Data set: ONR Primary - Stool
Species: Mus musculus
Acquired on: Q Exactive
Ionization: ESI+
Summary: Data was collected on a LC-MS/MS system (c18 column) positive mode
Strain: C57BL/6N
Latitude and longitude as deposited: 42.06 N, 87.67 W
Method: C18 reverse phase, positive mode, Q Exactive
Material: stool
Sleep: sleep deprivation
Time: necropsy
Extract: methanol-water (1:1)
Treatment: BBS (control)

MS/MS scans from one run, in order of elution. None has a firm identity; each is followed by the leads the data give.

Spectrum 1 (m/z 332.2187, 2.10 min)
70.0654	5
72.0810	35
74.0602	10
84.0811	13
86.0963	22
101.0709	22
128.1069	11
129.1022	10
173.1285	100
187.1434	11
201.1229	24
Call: C15H30N3O5+; most likely C15H29N3O5 as [M+H]+. No structure assigned.
Assigned peaks: m/z 70.0654 C4H8N+ | m/z 72.0810 C4H10N+ | m/z 74.0602 C3H8NO+ | m/z 84.0811 C5H10N+ | m/z 86.0963 C5H12N+ | m/z 101.0709 C4H9N2O+ | m/z 128.1069 C7H14NO+ | m/z 129.1022 C6H13N2O+ | m/z 173.1285 C8H17N2O2+ | m/z 187.1434 C9H19N2O2+ | m/z 201.1229 C9H17N2O3+
Possible structures for C15H29N3O5 [M+H]+ (probability): Thr-Val-Leu, CC(C)CC(NC(=O)C(NC(=O)C(N)C(C)O)C(C)C)C(=O)O (0.21) | Thr-Val-Ile, CCC(C)C(NC(=O)C(NC(=O)C(N)C(C)O)C(C)C)C(=O)O (0.09) | none of these (0.70)

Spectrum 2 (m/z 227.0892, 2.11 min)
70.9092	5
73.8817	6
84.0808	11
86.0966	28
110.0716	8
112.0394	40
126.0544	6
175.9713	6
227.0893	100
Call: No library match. No formula scored well. By mass alone: 84.0808 C5H10N+.

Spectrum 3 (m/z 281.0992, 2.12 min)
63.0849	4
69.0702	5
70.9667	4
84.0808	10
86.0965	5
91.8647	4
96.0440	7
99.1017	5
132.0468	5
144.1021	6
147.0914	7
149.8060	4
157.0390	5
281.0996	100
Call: Composition C10H13N6O4+; not identified further. A better scan would help confirm this.

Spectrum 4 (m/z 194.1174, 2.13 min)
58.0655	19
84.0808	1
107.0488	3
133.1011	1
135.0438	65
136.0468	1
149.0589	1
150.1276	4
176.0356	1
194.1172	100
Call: Tentatively (4-carboxyphenyl)methyl-trimethylazanium, C[N+](C)(C)Cc1ccc(C(=O)O)cc1 or a related isomer (C11H16NO2, [M]+).
Assigned peaks: m/z 58.0655 C3H8N+ | m/z 107.0488 C7H7O+ loss of C4H9NO | m/z 135.0438 C8H7O2+ loss of C3H9N | m/z 150.1276 C10H16N+ loss of CO2 | m/z 194.1172 C11H16NO2+ precursor
Possible structures for C11H16NO2 [M]+ (probability): (4-carboxyphenyl)methyl-trimethylazanium, C[N+](C)(C)Cc1ccc(C(=O)O)cc1 (0.50) | (3-carboxyphenyl)methyl-trimethylazanium, C[N+](C)(C)Cc1cccc(C(=O)O)c1 (0.06) | none of these (0.44)

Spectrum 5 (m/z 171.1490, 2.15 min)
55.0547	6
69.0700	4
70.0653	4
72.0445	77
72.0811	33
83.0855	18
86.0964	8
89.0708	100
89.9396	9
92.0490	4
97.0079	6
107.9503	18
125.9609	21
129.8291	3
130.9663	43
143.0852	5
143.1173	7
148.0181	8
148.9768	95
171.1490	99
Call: Tentatively 3-Cyclohexyl-1,1-dimethylurea, CN(C)C(=O)NC1CCCCC1 (C9H18N2O, [M+H]+).
Assigned peaks: m/z 55.0547 C4H7+ | m/z 72.0445 C3H6NO+ loss of C6H13N | m/z 72.0811 C4H10N+ loss of C5H9NO | m/z 83.0855 C6H11+ loss of C3H8N2O | m/z 86.0964 C5H12N+ loss of C4H7NO | m/z 89.0708 C3H9N2O+ loss of C6H10 | m/z 92.0490 C6H6N+ loss of C3H13NO | m/z 143.1173 C7H15N2O+ loss of C2H4 | m/z 171.1490 C9H19N2O+ precursor
Possible structures for C9H18N2O [M+H]+ (probability): 3-Cyclohexyl-1,1-dimethylurea, CN(C)C(=O)NC1CCCCC1 (0.59) | none of these (0.41)

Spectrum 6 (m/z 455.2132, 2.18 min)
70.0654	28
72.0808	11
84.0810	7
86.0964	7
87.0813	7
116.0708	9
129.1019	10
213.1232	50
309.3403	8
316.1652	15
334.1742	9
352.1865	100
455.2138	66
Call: Ion formula probably C20H31N4O8+. This ion alone may not settle the call.
Assigned peaks: m/z 70.0654 C4H8N+ | m/z 72.0808 C4H10N+ | m/z 84.0810 C5H10N+ | m/z 86.0964 C5H12N+ | m/z 116.0708 C5H10NO2+ | m/z 129.1019 C6H13N2O+ | m/z 213.1232 C10H17N2O3+ | m/z 316.1652 C17H22N3O3+ | m/z 334.1742 C17H24N3O4+ | m/z 352.1865 C17H26N3O5+ | m/z 455.2138 C20H31N4O8+ precursor

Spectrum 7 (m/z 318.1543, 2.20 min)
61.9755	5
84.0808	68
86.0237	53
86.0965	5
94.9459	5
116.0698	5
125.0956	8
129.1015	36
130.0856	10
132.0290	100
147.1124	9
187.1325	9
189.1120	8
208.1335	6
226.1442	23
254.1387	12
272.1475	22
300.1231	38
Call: Ion formula probably C14H24NO7+. This spectrum alone may not be enough to confirm it.
Assigned peaks: m/z 84.0808 C5H10N+ | m/z 86.0237 C3H4NO2+ | m/z 86.0965 C5H12N+ | m/z 116.0698 C5H10NO2+ | m/z 125.0956 C8H13O+ | m/z 130.0856 C6H12NO2+ | m/z 132.0290 C4H6NO4+ | m/z 187.1325 C10H19O3+ | m/z 189.1120 C9H17O4+ | m/z 208.1335 C12H18NO2+ | m/z 226.1442 C12H20NO3+ loss of C2H4O4 | m/z 254.1387 C13H20NO4+ loss of CH2O2 + H2O | m/z 272.1475 C13H22NO5+ loss of CH2O2

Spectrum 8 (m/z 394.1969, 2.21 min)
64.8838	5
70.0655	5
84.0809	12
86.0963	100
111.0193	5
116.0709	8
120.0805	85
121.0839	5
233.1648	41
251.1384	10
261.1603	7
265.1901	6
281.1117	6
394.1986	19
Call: Tentatively Ile-Phe-Asp, CCC(C)C(N)C(=O)NC(Cc1ccccc1)C(=O)NC(CC(=O)O)C(=O)O or a related isomer (C19H27N3O6, [M+H]+).
Assigned peaks: m/z 70.0655 C4H8N+ | m/z 84.0809 C5H10N+ | m/z 86.0963 C5H12N+ | m/z 111.0193 C4H3N2O2+ | m/z 116.0709 C5H10NO2+ | m/z 120.0805 C8H10N+ | m/z 233.1648 C14H21N2O+ | m/z 251.1384 C13H19N2O3+ | m/z 261.1603 C15H21N2O2+ | m/z 265.1901 C15H25N2O2+ | m/z 281.1117 C13H17N2O5+ | m/z 394.1986 C19H28N3O6+ precursor
Possible structures for C19H27N3O6 [M+H]+ (probability): Ile-Phe-Asp, CCC(C)C(N)C(=O)NC(Cc1ccccc1)C(=O)NC(CC(=O)O)C(=O)O (0.51) | Leu-Phe-Asp, CC(C)CC(N)C(=O)NC(Cc1ccccc1)C(=O)NC(CC(=O)O)C(=O)O (0.09) | none of these (0.40)
